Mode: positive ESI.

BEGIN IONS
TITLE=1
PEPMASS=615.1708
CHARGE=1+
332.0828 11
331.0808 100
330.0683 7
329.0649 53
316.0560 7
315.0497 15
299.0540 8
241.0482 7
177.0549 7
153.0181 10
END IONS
Tentative composition C30H31O14+. Eluted at 4.1 min.
Annotated peaks: 153.0181 C7H5O4+; 177.0549 C10H9O3+; 299.0540 C16H11O6+; 315.0497 C16H11O7+; 329.0649 C17H13O7+; 331.0808 C17H15O7+

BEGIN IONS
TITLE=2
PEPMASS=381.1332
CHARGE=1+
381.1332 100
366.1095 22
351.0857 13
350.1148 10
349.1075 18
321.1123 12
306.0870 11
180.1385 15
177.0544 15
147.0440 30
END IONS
Neutral losses: CH4O to 349.1075, C2H4O2 to 321.1123. Formula candidates: C14H25N2O8S+ (score 0.14, explains 100%). Eluted at 4.5 min.

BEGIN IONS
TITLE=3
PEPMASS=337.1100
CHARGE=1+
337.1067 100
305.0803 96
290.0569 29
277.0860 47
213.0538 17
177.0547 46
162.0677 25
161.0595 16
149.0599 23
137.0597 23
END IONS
Likely calcium adduct ion: CaC17H19N3O2+. Eluted at 4.2 min.

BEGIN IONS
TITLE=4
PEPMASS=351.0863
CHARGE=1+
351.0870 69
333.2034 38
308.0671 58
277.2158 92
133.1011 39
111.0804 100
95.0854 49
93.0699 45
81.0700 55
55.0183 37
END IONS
Tentative composition C20H15O6+. A better scan would help confirm this. Eluted at 4.5 min.

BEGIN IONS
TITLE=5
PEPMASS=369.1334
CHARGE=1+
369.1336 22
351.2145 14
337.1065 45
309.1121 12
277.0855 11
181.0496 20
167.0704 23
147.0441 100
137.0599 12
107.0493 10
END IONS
Tentative composition C21H21O6+. Eluted at 4.4 min.
Annotated peaks: 107.0493 C7H7O+; 137.0599 C8H9O2+; 147.0441 C9H7O2+; 167.0704 C9H11O3+; 181.0496 C9H9O4+; 277.0855 C18H13O3+; 309.1121 C19H17O4+; 337.1065 C20H17O5+; 369.1336 precursor

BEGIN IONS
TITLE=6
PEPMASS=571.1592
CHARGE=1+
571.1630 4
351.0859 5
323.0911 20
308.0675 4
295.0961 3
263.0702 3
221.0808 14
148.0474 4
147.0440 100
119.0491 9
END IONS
Tentative composition C32H27O10+. Eluted at 4.4 min.
Annotated peaks: 119.0491 C8H7O+; 147.0440 C9H7O2+; 221.0808 C12H13O4+; 323.0911 C19H15O5+; 351.0859 C20H15O6+; 571.1630 precursor

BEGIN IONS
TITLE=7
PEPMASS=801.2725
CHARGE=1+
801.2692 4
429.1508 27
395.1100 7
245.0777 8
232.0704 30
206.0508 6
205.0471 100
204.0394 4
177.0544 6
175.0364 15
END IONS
Tentative composition C41H46NaO15+. Eluted at 4.5 min.
Annotated peaks: 175.0364 C8H8NaO3+; 177.0544 C10H9O3+; 205.0471 C9H10NaO4+; 232.0704 C11H13NaO4+•; 245.0777 C12H14NaO4+; 395.1100 C20H20NaO7+; 429.1508 C21H26NaO8+; 801.2692 precursor

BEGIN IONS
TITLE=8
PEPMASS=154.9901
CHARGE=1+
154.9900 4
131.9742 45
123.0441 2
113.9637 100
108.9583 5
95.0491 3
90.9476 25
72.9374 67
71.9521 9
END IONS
Likely inorganic or metal-containing ion. Eluted at 4.3 min.

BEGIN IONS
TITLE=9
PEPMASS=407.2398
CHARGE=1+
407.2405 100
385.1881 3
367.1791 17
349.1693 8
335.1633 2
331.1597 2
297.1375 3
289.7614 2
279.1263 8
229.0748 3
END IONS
Tentative composition C21H36NaO6+. A better scan would help confirm this. Eluted at 4.5 min.

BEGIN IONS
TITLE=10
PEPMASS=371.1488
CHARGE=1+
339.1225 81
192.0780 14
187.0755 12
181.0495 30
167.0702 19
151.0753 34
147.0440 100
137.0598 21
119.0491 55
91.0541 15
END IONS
Tentative composition C21H23O6+. This spectrum alone may not be enough to confirm it. Eluted at 4.3 min.
Annotated peaks: 91.0541 C7H7+; 119.0491 C8H7O+; 137.0598 C8H9O2+; 147.0440 C9H7O2+; 151.0753 C9H11O2+; 167.0702 C9H11O3+; 181.0495 C9H9O4+; 187.0755 C12H11O2+; 192.0780 C11H12O3+•; 339.1225 C20H19O5+

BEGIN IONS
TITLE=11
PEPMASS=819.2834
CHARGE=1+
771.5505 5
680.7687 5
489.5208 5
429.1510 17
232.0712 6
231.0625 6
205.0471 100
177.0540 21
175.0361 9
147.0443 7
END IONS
Tentative composition C41H48NaO16+. Eluted at 4.1 min.
Annotated peaks: 147.0443 C9H7O2+; 175.0361 C8H8NaO3+; 177.0540 C10H9O3+; 205.0471 C9H10NaO4+; 231.0625 C11H12NaO4+; 429.1510 C21H26NaO8+

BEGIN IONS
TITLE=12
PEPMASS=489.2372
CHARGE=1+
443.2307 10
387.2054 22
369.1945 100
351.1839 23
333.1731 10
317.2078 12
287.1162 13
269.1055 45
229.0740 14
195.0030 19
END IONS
Neutral losses: CH2O2 to 443.2307. Formula candidates: C21H37N4O7S+ (score 0.27, explains 100%). Eluted at 4.2 min.

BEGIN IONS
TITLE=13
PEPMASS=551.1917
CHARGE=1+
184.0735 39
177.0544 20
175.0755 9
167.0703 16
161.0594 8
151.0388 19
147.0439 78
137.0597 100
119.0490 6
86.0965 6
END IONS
Small ions: 86.0965 C5H12N+. Eluted at 4.4 min.

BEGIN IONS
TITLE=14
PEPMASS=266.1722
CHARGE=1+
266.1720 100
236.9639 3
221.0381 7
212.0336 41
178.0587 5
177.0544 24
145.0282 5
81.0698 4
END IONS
The ion is C13H25NNaO3+. Another ion of the same compound would help confirm this. Eluted at 4.3 min.

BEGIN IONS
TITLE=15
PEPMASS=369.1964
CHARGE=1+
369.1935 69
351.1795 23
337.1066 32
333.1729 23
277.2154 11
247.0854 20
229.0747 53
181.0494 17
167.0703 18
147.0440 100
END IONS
No annotation. Eluted at 4.4 min.

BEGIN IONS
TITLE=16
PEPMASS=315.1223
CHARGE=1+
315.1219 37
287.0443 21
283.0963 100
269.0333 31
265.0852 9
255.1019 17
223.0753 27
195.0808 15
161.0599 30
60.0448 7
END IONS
Neutral losses: CH4O to 283.0963, C2H4O2 to 255.1019. Small ions: 60.0448 C2H6NO+. Eluted at 4.4 min.

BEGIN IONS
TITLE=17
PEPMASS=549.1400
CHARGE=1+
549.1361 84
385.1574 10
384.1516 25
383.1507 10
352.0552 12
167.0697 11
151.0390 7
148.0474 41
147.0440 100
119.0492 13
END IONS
Formula candidates: C21H29N2O13S+ (score 0.12, explains 97%). Eluted at 4.3 min.

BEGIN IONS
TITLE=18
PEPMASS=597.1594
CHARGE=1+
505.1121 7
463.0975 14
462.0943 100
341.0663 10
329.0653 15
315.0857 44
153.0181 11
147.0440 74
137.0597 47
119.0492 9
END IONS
Likely formula C30H28O13 ([M+H]+, ion C30H29O13+). Eluted at 4.5 min.
Annotated peaks: 119.0492 C8H7O+; 137.0597 C8H9O2+; 147.0440 C9H7O2+; 153.0181 C7H5O4+; 315.0857 C17H15O6+; 329.0653 C17H13O7+; 341.0663 C18H13O7+; 462.0943 C25H18O9+•; 505.1121 C27H21O10+

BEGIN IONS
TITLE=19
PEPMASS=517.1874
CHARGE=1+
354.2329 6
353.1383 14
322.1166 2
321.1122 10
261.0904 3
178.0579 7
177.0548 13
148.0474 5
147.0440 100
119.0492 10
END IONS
Tentative composition C30H29O8+. A better scan would help confirm this. Eluted at 4.2 min.
Annotated peaks: 119.0492 C8H7O+; 147.0440 C9H7O2+; 177.0548 C10H9O3+; 321.1122 C20H17O4+; 353.1383 C21H21O5+

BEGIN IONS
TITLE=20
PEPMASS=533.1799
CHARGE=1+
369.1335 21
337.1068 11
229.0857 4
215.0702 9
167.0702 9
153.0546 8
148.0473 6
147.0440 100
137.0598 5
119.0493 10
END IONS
Likely formula C30H28O9 ([M+H]+, ion C30H29O9+). Eluted at 4.5 min.
Annotated peaks: 119.0493 C8H7O+; 137.0598 C8H9O2+; 147.0440 C9H7O2+; 153.0546 C8H9O3+; 167.0702 C9H11O3+; 215.0702 C13H11O3+; 229.0857 C14H13O3+; 337.1068 C20H17O5+; 369.1335 C21H21O6+

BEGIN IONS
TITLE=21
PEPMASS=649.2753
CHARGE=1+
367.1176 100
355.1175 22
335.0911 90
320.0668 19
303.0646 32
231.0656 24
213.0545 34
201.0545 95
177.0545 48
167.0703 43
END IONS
Likely formula C35H40N2O10 ([M+H]+, ion C35H41N2O10+). Eluted at 4.1 min.
Annotated peaks: 167.0703 C9H11O3+; 177.0545 C10H9O3+; 201.0545 C12H9O3+; 213.0545 C13H9O3+; 231.0656 C13H11O4+; 303.0646 C19H11O4+; 320.0668 C19H12O5+•; 335.0911 C20H15O5+; 355.1175 C20H19O6+; 367.1176 C21H19O6+
Ranked candidates for C35H40N2O10 [M+H]+: COc1cc(C=CC(=O)NCCCCNC(=O)C=Cc2cc(OC)c3c(c2)C(CO)C(c2cc(OC)c(O)c(OC)c2)O3)ccc1O (in silico): 0.10; none of these: 0.90

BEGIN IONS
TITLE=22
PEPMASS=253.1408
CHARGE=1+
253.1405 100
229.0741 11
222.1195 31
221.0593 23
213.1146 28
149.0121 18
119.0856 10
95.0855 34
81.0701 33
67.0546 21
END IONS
Tentative composition C12H22NaO4+. This spectrum alone may not be enough to confirm it. Eluted at 4.2 min.
Annotated peaks: 67.0546 C5H7+; 81.0701 C6H9+; 95.0855 C7H11+; 119.0856 C9H11+; 253.1405 precursor

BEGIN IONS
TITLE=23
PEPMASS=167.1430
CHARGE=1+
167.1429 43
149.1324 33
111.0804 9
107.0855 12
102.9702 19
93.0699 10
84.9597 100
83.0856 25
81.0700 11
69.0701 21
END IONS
The ion is C11H19O+. Eluted at 4.4 min.

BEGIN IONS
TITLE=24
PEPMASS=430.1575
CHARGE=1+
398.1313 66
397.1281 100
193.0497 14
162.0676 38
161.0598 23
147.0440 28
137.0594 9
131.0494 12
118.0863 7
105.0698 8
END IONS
Neutral losses: CH4O to 398.1313. Small ions: 118.0863 C5H12NO2+, 105.0698 C8H9+. Eluted at 4.2 min.

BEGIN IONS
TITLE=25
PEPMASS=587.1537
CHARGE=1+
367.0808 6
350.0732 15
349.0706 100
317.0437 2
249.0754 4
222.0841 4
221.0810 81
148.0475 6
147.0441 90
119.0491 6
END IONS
Formula candidates: C24H31N2O13S+ (score 0.53, explains 93%). Under C24H31N2O13S+: assigned ions: 367.0808 C12H19N2O9S+, 349.0706 C12H17N2O8S+, 249.0754 C13H13O5+, 221.0810 C12H13O4+, 147.0441 C9H7O2+, 119.0491 C8H7O+. Eluted at 4.2 min.

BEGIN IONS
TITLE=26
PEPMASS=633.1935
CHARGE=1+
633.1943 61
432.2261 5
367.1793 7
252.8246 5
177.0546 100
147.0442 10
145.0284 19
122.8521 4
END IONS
Formula candidates: C29H33N2O14+ (score 0.13, explains 84%). Eluted at 4.2 min.

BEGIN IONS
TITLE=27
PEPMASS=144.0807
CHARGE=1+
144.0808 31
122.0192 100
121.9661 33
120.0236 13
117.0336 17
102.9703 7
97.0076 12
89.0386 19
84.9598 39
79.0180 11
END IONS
Tentative composition C10H10N+. This spectrum alone may not be enough to confirm it. Some main peaks are unassigned, so the spectrum may be mixed. Eluted at 4.5 min.

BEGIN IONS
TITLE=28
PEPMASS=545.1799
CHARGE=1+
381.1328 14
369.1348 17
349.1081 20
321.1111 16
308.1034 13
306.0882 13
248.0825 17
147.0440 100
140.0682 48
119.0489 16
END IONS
Tentative composition C31H29O9+. A better scan would help confirm this. Eluted at 4.5 min.
Annotated peaks: 119.0489 C8H7O+; 147.0440 C9H7O2+; 248.0825 C17H12O2+•; 306.0882 C19H14O4+•; 308.1034 C19H16O4+•; 321.1111 C20H17O4+; 349.1081 C21H17O5+; 369.1348 C21H21O6+; 381.1328 C22H21O6+

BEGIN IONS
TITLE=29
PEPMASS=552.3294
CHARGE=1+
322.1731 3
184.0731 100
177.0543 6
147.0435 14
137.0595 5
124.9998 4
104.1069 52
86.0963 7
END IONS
Tentatively the lipid LPC 18:2;O2 (C26H50NO9P, [M+H]+). Eluted at 4.5 min.
Annotated peaks: 86.0963 C5H12N+; 104.1069 C5H14NO+; 124.9998 C2H6O4P+; 137.0595 C8H9O2+; 147.0435 C9H7O2+; 177.0543 C10H9O3+; 184.0731 C5H15NO4P+

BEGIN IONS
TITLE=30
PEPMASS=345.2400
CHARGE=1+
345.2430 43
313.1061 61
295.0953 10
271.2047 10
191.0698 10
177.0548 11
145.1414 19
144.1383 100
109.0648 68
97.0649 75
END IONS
Likely formula C22H32O3 ([M+H]+, ion C22H33O3+). Eluted at 4.2 min.

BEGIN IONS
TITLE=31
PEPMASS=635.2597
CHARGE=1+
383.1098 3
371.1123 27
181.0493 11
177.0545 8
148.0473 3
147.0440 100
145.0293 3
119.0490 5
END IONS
Formula candidates: C34H39N2O10+ (score 0.21, explains 92%). Eluted at 4.1 min.

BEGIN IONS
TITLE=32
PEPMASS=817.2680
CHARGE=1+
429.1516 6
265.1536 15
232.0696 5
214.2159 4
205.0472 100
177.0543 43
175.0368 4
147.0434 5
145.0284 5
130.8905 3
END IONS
Tentative composition C41H46NaO16+. Eluted at 4.2 min.
Annotated peaks: 145.0284 C9H5O2+; 147.0434 C9H7O2+; 175.0368 C8H8NaO3+; 177.0543 C10H9O3+; 205.0472 C9H10NaO4+; 429.1516 C21H26NaO8+

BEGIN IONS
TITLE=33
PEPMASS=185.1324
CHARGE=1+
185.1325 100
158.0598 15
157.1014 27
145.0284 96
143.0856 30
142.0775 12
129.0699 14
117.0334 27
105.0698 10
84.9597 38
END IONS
The ion is C14H17+. Eluted at 4.2 min.

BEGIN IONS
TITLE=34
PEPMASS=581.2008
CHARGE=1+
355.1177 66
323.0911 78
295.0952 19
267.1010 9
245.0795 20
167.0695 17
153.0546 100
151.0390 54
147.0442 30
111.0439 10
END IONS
Tentative composition C31H33O11+. A better scan would help confirm this. Eluted at 4.3 min.
Annotated peaks: 111.0439 C6H7O2+; 147.0442 C9H7O2+; 151.0390 C8H7O3+; 153.0546 C8H9O3+; 167.0695 C9H11O3+; 267.1010 C17H15O3+; 295.0952 C18H15O4+; 323.0911 C19H15O5+; 355.1177 C20H19O6+

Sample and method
Source given for the study: C57BL/6N
Mass spectrometer: Q Exactive
Preparation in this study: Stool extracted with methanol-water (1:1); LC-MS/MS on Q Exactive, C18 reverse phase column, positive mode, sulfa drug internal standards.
Run details: material: rodent bedding; extract: methanol-water (1:1); latitude and longitude as deposited: 42.06 N, 87.67 W; method: C18 reverse phase, positive mode, Q Exactive; time: pre sleep deprivation
Dataset: ONR Primary - Stool
MassIVE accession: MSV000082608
